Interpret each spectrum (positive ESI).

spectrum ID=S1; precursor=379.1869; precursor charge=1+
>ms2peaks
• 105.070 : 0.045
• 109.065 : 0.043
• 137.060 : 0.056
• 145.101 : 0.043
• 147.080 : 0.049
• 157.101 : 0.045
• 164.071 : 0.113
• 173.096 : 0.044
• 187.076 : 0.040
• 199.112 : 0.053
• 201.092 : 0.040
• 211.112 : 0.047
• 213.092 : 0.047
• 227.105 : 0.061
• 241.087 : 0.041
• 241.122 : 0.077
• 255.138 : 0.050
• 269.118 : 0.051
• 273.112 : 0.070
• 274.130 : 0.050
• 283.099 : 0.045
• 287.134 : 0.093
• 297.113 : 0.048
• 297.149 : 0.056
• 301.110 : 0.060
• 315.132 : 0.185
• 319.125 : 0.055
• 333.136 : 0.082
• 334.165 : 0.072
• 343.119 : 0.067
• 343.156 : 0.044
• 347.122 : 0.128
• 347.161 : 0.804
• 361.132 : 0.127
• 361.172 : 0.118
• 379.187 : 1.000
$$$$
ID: Precursor loses CH4O to 347.161. Low-mass fragments fit 157.101 C12H13+, 145.101 C11H13+, 137.060 C8H9O2+, 109.065 C7H9O+, 105.070 C8H9+. Ranked ion formulas (unconfirmed): C19H27N2O6+ (47% of fragment height). Observed at 4.6 min.

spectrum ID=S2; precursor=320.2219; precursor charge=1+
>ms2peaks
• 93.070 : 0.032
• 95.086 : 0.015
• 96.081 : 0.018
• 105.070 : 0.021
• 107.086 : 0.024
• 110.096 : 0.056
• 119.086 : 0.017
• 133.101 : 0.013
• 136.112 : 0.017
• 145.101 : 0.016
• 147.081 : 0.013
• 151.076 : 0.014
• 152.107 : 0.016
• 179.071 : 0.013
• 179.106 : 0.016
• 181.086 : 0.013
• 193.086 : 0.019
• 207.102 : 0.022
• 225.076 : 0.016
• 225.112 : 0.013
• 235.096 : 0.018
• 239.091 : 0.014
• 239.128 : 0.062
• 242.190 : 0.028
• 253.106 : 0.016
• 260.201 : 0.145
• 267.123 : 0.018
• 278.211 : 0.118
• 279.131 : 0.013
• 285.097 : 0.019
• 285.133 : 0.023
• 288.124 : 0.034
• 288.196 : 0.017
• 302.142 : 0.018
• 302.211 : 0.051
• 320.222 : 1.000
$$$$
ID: C19H30NO3+; most likely C19H29NO3 as [M+H]+. No structure assigned. Observed at 4.7 min.
Peak formulas, by exact mass: m/z 320.222 C19H30NO3+ precursor | m/z 302.211 C19H28NO2+ | m/z 288.196 C18H26NO2+ | m/z 278.211 C17H28NO2+ | m/z 260.201 C17H26NO+ | m/z 242.190 C17H24N+ | m/z 207.102 C12H15O3+ | m/z 193.086 C11H13O3+ | m/z 181.086 C10H13O3+ | m/z 179.106 C11H15O2+ | m/z 179.071 C10H11O3+ | m/z 152.107 C9H14NO+ | m/z 151.076 C9H11O2+ | m/z 147.081 C10H11O+ | m/z 145.101 C11H13+ | m/z 136.112 C9H14N+ | m/z 133.101 C10H13+ | m/z 119.086 C9H11+ | m/z 110.096 C7H12N+ | m/z 107.086 C8H11+ | m/z 105.070 C8H9+ | m/z 96.081 C6H10N+ | m/z 95.086 C7H11+ | m/z 93.070 C7H9+

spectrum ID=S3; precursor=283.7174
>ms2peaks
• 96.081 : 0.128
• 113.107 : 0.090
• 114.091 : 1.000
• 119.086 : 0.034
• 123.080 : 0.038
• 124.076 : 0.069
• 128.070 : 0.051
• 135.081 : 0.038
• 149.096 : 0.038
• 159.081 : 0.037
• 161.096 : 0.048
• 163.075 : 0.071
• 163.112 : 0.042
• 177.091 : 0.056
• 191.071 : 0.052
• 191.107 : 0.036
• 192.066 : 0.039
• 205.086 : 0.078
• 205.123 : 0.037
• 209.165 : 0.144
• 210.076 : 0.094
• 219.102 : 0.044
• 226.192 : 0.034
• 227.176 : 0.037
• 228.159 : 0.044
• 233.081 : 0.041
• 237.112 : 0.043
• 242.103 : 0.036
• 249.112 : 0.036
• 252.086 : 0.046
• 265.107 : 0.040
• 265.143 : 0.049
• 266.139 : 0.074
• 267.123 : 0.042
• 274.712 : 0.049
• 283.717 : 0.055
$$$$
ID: Unknown. Observed at 4.9 min.

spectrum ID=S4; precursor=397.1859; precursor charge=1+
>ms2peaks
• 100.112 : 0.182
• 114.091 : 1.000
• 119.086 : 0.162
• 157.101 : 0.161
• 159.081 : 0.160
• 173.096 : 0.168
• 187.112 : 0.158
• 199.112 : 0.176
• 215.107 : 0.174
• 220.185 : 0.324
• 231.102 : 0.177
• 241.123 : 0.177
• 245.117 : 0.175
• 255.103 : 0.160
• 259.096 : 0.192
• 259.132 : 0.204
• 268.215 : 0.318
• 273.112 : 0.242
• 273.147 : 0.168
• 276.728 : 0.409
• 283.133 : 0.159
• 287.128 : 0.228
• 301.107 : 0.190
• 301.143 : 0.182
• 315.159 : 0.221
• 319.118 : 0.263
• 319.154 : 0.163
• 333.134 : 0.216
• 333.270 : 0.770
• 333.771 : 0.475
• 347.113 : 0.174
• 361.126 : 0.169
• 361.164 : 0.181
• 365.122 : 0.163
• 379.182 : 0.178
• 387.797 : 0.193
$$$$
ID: Ion formula C20H29O8+; adduct and structure open. Another ion of the same compound would help confirm this. Much of the strong signal is not assigned to this ion. Observed at 5.6 min.

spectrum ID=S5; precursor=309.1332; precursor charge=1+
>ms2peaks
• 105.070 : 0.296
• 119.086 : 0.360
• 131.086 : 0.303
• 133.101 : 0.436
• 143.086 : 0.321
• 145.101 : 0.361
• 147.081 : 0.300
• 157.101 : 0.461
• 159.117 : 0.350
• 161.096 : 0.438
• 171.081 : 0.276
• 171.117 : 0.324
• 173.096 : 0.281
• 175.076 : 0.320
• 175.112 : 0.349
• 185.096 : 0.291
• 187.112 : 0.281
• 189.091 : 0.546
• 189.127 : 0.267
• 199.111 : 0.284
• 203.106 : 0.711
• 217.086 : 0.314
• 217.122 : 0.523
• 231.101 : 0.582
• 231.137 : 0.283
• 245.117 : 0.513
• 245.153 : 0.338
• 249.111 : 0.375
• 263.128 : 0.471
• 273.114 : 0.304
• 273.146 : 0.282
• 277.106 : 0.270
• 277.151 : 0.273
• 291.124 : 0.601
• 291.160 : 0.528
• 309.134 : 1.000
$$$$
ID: C16H21O6+; most likely C16H20O6 as [M+H]+. No structure assigned. Observed at 5.6 min.
Peak formulas, by exact mass: m/z 309.134 C16H21O6+ precursor | m/z 277.106 C15H17O5+ | m/z 263.128 C15H19O4+ | m/z 245.117 C15H17O3+ | m/z 231.101 C14H15O3+ | m/z 217.122 C14H17O2+ | m/z 217.086 C13H13O3+ | m/z 203.106 C13H15O2+ | m/z 199.111 C14H15O+ | m/z 189.127 C13H17O+ | m/z 189.091 C12H13O2+ | m/z 187.112 C13H15O+ | m/z 185.096 C13H13O+ | m/z 175.112 C12H15O+ | m/z 175.076 C11H11O2+ | m/z 173.096 C12H13O+ | m/z 171.117 C13H15+ | m/z 171.081 C12H11O+ | m/z 161.096 C11H13O+ | m/z 159.117 C12H15+ | m/z 157.101 C12H13+ | m/z 147.081 C10H11O+ | m/z 145.101 C11H13+ | m/z 143.086 C11H11+ | m/z 133.101 C10H13+ | m/z 131.086 C10H11+ | m/z 119.086 C9H11+ | m/z 105.070 C8H9+

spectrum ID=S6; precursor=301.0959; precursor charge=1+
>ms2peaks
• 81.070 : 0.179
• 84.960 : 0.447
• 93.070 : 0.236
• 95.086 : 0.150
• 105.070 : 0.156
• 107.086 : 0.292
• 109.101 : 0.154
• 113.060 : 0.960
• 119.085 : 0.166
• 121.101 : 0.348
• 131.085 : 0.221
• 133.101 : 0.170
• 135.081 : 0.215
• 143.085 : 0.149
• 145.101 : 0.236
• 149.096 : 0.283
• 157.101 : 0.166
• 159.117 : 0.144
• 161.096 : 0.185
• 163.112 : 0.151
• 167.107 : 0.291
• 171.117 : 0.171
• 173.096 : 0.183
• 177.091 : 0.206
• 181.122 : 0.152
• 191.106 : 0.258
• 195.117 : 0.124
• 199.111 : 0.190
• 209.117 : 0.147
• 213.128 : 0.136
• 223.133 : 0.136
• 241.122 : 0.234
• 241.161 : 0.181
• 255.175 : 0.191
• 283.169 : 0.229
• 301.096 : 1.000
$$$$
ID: Low-mass fragments fit 167.107 C10H15O2+, 163.112 C11H15O+, 161.096 C11H13O+, 149.096 C10H13O+, 145.101 C11H13+, 143.085 C11H11+, 135.081 C9H11O+, 133.101 C10H13+, 131.085 C10H11+, 121.101 C9H13+, 119.085 C9H11+, 113.060 C6H9O2+, 109.101 C8H13+, 107.086 C8H11+, 105.070 C8H9+, 95.086 C7H11+, 93.070 C7H9+, 81.070 C6H9+. Observed at 9.3 min.

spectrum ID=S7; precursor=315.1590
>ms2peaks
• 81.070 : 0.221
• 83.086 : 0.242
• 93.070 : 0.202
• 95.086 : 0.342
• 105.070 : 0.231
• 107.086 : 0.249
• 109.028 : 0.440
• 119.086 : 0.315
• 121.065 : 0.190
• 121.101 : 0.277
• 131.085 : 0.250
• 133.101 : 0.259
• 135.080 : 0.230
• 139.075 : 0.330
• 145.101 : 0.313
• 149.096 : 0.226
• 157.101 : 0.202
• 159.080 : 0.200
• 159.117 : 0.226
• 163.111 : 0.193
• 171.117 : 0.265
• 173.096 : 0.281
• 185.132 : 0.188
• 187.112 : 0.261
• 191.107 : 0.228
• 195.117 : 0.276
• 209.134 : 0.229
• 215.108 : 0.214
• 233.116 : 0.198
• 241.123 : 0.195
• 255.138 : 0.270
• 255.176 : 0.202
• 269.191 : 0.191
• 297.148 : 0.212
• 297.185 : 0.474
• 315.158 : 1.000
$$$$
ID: Ion formula C19H23O4+; adduct and structure open. Observed at 9.6 min.
Peak formulas, by exact mass: m/z 315.158 C19H23O4+ precursor | m/z 297.148 C19H21O3+ | m/z 255.138 C17H19O2+ | m/z 241.123 C16H17O2+ | m/z 195.117 C15H15+ | m/z 191.107 C12H15O2+ | m/z 187.112 C13H15O+ | m/z 185.132 C14H17+ | m/z 173.096 C12H13O+ | m/z 171.117 C13H15+ | m/z 163.111 C11H15O+ | m/z 159.117 C12H15+ | m/z 159.080 C11H11O+ | m/z 157.101 C12H13+ | m/z 149.096 C10H13O+ | m/z 145.101 C11H13+ | m/z 139.075 C8H11O2+ | m/z 135.080 C9H11O+ | m/z 133.101 C10H13+ | m/z 131.085 C10H11+ | m/z 121.101 C9H13+ | m/z 121.065 C8H9O+ | m/z 119.086 C9H11+ | m/z 109.028 C6H5O2+ | m/z 107.086 C8H11+ | m/z 105.070 C8H9+ | m/z 95.086 C7H11+ | m/z 93.070 C7H9+ | m/z 83.086 C6H11+ | m/z 81.070 C6H9+

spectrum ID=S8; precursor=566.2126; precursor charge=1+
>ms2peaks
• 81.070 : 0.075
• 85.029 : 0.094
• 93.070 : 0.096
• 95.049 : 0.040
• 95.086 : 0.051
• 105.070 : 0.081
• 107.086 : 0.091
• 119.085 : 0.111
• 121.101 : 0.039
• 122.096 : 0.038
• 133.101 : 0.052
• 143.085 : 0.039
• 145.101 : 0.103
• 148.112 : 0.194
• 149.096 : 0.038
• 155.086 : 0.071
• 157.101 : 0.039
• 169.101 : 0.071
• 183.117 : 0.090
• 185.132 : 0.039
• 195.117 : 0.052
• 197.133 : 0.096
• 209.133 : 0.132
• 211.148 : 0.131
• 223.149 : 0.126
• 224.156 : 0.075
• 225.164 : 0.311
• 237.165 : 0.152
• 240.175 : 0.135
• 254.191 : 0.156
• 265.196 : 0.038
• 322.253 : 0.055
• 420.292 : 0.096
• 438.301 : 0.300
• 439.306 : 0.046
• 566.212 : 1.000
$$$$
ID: Low-mass fragments fit 169.101 C13H13+, 157.101 C12H13+, 155.086 C12H11+, 149.096 C10H13O+, 148.112 C10H14N+, 145.101 C11H13+, 143.085 C11H11+, 133.101 C10H13+, 122.096 C8H12N+, 121.101 C9H13+, 119.085 C9H11+, 107.086 C8H11+, 105.070 C8H9+, 95.086 C7H11+, 95.049 C6H7O+, 93.070 C7H9+, 85.029 C4H5O2+, 81.070 C6H9+. Observed at 9.7 min.

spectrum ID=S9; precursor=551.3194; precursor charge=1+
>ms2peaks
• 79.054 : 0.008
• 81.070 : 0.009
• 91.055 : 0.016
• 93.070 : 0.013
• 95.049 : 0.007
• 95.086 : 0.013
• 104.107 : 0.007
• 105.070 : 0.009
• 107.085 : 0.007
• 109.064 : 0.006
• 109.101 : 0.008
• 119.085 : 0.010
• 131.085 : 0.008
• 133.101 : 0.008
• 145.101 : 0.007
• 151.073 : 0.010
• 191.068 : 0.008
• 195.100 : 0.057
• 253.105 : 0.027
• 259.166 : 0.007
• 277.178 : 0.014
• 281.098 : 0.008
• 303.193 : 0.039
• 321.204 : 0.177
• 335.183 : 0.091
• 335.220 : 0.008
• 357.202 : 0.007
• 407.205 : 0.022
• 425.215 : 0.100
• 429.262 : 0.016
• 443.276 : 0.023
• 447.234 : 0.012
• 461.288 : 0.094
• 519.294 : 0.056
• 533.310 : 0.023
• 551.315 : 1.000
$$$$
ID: Precursor loses H2O to 533.310, CH4O to 519.294. Low-mass fragments fit 119.085 C9H11+, 105.070 C8H9+, 95.086 C7H11+, 93.070 C7H9+, 91.055 C7H7+. Ranked ion formulas (unconfirmed): C28H48NaO9+ (97% of fragment height). Observed at 10.2 min.

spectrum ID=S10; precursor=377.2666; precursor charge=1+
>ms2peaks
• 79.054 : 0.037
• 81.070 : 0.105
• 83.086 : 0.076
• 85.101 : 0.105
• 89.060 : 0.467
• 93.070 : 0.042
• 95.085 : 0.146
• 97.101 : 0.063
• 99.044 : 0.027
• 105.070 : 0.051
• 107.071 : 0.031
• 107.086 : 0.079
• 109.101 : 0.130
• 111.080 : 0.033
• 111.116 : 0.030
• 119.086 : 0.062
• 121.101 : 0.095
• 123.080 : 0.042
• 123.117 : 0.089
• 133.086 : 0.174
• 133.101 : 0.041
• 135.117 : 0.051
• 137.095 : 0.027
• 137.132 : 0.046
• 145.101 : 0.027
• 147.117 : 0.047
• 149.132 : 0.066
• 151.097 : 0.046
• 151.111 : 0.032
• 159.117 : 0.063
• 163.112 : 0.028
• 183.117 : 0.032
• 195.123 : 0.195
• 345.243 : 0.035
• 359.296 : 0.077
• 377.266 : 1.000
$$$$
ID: A weak lead: FA 20:2;O2 methyl ester, C21H38O4, [M+Na]+. Another ion of the same compound would help confirm this. Observed at 11.1 min.
Peak formulas, by exact mass: m/z 377.266 C21H38NaO4+ precursor | m/z 183.117 C14H15+ | m/z 163.112 C11H15O+ | m/z 159.117 C12H15+ | m/z 151.111 C10H15O+ | m/z 151.097 C6H15O4+ | m/z 149.132 C11H17+ | m/z 147.117 C11H15+ | m/z 145.101 C11H13+ | m/z 137.132 C10H17+ | m/z 137.095 C9H13O+ | m/z 135.117 C10H15+ | m/z 133.101 C10H13+ | m/z 123.117 C9H15+ | m/z 123.080 C8H11O+ | m/z 121.101 C9H13+ | m/z 119.086 C9H11+ | m/z 111.116 C8H15+ | m/z 111.080 C7H11O+ | m/z 109.101 C8H13+ | m/z 107.086 C8H11+ | m/z 107.071 C4H11O3+ | m/z 105.070 C8H9+ | m/z 99.044 C5H7O2+ | m/z 97.101 C7H13+ | m/z 95.085 C7H11+ | m/z 93.070 C7H9+ | m/z 85.101 C6H13+ | m/z 83.086 C6H11+ | m/z 81.070 C6H9+ | m/z 79.054 C6H7+

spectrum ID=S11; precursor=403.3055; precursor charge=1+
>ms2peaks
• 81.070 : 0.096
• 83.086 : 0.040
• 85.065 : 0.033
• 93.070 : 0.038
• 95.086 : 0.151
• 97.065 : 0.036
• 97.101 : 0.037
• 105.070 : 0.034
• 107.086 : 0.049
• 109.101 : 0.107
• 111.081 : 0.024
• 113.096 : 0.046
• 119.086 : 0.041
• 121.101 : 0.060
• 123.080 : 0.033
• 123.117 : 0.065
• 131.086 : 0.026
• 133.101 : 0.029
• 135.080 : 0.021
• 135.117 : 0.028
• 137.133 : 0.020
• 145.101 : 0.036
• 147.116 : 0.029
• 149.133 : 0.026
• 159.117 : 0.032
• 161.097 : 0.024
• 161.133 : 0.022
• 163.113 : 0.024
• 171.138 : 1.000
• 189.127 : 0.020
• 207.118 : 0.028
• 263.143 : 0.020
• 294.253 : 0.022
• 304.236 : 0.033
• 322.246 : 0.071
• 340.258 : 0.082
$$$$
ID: Tentatively Triethylene glycol bis(2-ethylhexanoate), CCCCC(CC)C(=O)OCCOCCOCCOC(=O)C(CC)CCCC or a related isomer (C22H42O6, [M+H]+). Observed at 11.2 min.
Peak formulas, by exact mass: m/z 171.138 C10H19O2+ | m/z 123.117 C9H15+ | m/z 121.101 C9H13+ | m/z 119.086 C9H11+ | m/z 113.096 C7H13O+ | m/z 109.101 C8H13+ | m/z 107.086 C8H11+ | m/z 95.086 C7H11+ | m/z 83.086 C6H11+ | m/z 81.070 C6H9+
Structure candidates for C22H42O6 [M+H]+, most likely first: Triethylene glycol bis(2-ethylhexanoate), CCCCC(CC)C(=O)OCCOCCOCCOC(=O)C(CC)CCCC 0.40 | 2-[2-(2-octanoyloxyethoxy)ethoxy]ethyl octanoate, CCCCCCCC(=O)OCCOCCOCCOC(=O)CCCCCCC 0.03 | none of these 0.57

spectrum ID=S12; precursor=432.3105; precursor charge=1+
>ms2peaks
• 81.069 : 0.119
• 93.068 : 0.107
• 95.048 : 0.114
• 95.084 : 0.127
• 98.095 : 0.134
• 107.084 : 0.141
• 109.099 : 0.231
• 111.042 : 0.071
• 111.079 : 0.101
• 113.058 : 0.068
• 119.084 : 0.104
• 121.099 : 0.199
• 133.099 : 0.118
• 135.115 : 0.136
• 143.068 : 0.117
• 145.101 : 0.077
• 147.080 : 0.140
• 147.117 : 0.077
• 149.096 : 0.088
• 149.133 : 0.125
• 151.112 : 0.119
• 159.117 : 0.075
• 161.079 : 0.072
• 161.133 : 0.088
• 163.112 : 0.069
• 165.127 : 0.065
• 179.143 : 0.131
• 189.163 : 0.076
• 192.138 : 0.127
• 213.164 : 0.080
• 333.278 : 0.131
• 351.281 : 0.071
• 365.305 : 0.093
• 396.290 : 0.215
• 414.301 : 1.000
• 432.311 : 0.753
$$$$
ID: Ion formula C26H42NO4+; adduct and structure open. A better scan would help confirm this. Observed at 11.2 min.
Peak formulas, by exact mass: m/z 432.311 C26H42NO4+ precursor | m/z 414.301 C26H40NO3+ | m/z 396.290 C26H38NO2+ | m/z 365.305 C23H41O3+ | m/z 333.278 C22H37O2+ | m/z 213.164 C16H21+ | m/z 192.138 C12H18NO+ | m/z 189.163 C14H21+ | m/z 179.143 C12H19O+ | m/z 165.127 C11H17O+ | m/z 163.112 C11H15O+ | m/z 161.133 C12H17+ | m/z 159.117 C12H15+ | m/z 151.112 C10H15O+ | m/z 149.133 C11H17+ | m/z 149.096 C10H13O+ | m/z 147.117 C11H15+ | m/z 147.080 C10H11O+ | m/z 145.101 C11H13+

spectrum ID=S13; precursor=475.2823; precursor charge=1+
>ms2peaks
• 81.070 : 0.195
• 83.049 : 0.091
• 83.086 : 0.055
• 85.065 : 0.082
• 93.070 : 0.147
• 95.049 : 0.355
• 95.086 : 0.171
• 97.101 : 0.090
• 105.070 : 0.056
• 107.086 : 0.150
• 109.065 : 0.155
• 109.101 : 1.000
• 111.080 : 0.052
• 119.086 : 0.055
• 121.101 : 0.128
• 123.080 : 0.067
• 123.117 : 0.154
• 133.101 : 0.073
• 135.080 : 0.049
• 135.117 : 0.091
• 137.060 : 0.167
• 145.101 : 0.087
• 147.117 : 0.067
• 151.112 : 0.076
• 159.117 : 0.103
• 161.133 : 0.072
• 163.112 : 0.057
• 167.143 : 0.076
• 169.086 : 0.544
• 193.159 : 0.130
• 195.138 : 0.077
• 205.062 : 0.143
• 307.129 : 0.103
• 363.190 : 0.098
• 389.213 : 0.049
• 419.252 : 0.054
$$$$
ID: Ranked ion formulas (unconfirmed): C24H44O7P+ (92% of fragment height); C29H40NaO4+ (92% of fragment height). If right, neutral C24H43O7P, [M+H]+. Under C24H44O7P+: assigned ions: 205.062 C8H14O4P+, 195.138 C12H19O2+, 193.159 C13H21O+, 169.086 C9H13O3+, 167.143 C11H19O+, 163.112 C11H15O+, 161.133 C12H17+, 159.117 C12H15+, 151.112 C10H15O+, 147.117 C11H15+, 145.101 C11H13+, 137.060 C8H9O2+, 135.117 C10H15+, 135.080 C9H11O+, 133.101 C10H13+, 123.117 C9H15+, 123.080 C8H11O+, 121.101 C9H13+, 119.086 C9H11+, 111.080 C7H11O+, 109.101 C8H13+, 109.065 C7H9O+, 107.086 C8H11+, 105.070 C8H9+, 97.101 C7H13+, 95.086 C7H11+, 95.049 C6H7O+, 93.070 C7H9+, 85.065 C5H9O+, 83.086 C6H11+, 83.049 C5H7O+, 81.070 C6H9+. Observed at 11.3 min.

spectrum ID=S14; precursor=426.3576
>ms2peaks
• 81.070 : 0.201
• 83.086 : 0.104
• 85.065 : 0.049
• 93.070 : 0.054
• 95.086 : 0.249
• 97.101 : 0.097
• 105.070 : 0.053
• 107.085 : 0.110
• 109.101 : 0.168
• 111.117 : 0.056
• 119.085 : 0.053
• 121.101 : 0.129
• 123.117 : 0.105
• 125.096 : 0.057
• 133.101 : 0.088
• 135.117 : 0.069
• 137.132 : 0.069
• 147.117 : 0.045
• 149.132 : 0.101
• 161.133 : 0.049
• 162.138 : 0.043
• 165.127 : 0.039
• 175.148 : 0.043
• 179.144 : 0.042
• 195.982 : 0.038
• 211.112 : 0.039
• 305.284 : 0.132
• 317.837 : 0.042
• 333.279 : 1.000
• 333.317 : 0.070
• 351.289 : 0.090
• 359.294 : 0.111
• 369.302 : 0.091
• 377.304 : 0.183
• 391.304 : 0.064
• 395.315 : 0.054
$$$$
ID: C25H48NO4+; most likely C25H44O4 as [M+NH4]+. No structure assigned. Observed at 11.3 min.
Peak formulas, by exact mass: m/z 395.315 C24H43O4+ | m/z 377.304 C24H41O3+ | m/z 359.294 C24H39O2+ | m/z 351.289 C22H39O3+ | m/z 333.279 C22H37O2+ | m/z 305.284 C21H37O+ | m/z 179.144 C12H19O+ | m/z 175.148 C13H19+ | m/z 161.133 C12H17+ | m/z 149.132 C11H17+ | m/z 147.117 C11H15+ | m/z 137.132 C10H17+ | m/z 135.117 C10H15+ | m/z 133.101 C10H13+ | m/z 125.096 C8H13O+ | m/z 123.117 C9H15+ | m/z 121.101 C9H13+ | m/z 119.085 C9H11+ | m/z 111.117 C8H15+ | m/z 109.101 C8H13+ | m/z 107.085 C8H11+ | m/z 105.070 C8H9+ | m/z 97.101 C7H13+ | m/z 95.086 C7H11+ | m/z 93.070 C7H9+ | m/z 85.065 C5H9O+ | m/z 83.086 C6H11+ | m/z 81.070 C6H9+

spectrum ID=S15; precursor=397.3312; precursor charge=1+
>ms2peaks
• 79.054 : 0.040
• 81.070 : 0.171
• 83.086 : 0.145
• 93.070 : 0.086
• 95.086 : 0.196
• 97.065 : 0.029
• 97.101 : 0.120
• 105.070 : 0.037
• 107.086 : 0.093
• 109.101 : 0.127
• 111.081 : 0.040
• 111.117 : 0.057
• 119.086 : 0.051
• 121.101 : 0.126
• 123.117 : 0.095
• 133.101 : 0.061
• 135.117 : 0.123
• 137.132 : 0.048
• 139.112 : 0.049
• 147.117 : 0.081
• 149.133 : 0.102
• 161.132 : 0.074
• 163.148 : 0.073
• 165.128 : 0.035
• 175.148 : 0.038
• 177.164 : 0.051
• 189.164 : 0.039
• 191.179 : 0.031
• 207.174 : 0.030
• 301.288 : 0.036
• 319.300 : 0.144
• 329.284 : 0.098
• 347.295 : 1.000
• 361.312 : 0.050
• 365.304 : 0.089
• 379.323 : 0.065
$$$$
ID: C24H45O4+; most likely C24H44O4 as [M+H]+. No structure assigned. Likely class: Fatty Acyls. Observed at 11.4 min.
Peak formulas, by exact mass: m/z 365.304 C23H41O3+ | m/z 347.295 C23H39O2+ | m/z 329.284 C23H37O+ | m/z 319.300 C22H39O+ | m/z 177.164 C13H21+ | m/z 163.148 C12H19+ | m/z 161.132 C12H17+ | m/z 149.133 C11H17+ | m/z 147.117 C11H15+ | m/z 139.112 C9H15O+ | m/z 137.132 C10H17+ | m/z 135.117 C10H15+ | m/z 133.101 C10H13+ | m/z 123.117 C9H15+ | m/z 121.101 C9H13+ | m/z 119.086 C9H11+ | m/z 111.117 C8H15+ | m/z 109.101 C8H13+ | m/z 107.086 C8H11+ | m/z 97.101 C7H13+ | m/z 95.086 C7H11+ | m/z 93.070 C7H9+ | m/z 83.086 C6H11+ | m/z 81.070 C6H9+ | m/z 79.054 C6H7+

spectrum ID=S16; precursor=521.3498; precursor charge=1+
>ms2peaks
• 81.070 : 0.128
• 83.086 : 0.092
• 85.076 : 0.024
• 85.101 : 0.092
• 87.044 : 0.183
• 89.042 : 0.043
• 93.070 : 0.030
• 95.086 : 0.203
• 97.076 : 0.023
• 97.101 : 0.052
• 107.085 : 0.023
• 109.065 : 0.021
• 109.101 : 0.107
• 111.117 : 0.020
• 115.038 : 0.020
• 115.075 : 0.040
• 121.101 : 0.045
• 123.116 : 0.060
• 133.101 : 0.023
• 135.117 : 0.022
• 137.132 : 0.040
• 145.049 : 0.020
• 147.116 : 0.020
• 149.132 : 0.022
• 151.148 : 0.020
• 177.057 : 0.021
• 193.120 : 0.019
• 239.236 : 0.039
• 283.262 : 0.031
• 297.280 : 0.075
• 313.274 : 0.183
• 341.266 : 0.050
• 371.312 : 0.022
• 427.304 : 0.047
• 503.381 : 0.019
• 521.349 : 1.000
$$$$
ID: Low-mass fragments fit 151.148 C11H19+, 149.132 C11H17+, 145.049 C6H9O4+, 137.132 C10H17+, 135.117 C10H15+, 133.101 C10H13+, 121.101 C9H13+, 115.075 C6H11O2+, 111.117 C8H15+, 109.101 C8H13+, 109.065 C7H9O+, 107.085 C8H11+, 97.101 C7H13+, 97.076 C5H9N2+, 95.086 C7H11+, 93.070 C7H9+, 87.044 C4H7O2+, 85.101 C6H13+, 85.076 C4H9N2+, 83.086 C6H11+, 81.070 C6H9+. Observed at 11.5 min.

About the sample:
Source given for the study: environmental samples
Acquired on: Q Exactive
Preparation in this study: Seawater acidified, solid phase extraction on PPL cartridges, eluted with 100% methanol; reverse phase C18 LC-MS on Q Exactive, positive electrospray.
Run details: material: dissolved organic matter from seawater (PPL extract); extract: solid phase extraction (PPL), methanol; method: C18 reverse phase, Q Exactive, positive ESI
Title: Lab ETNP 2017 and 2018
Tags: DOM, marine metabolomes
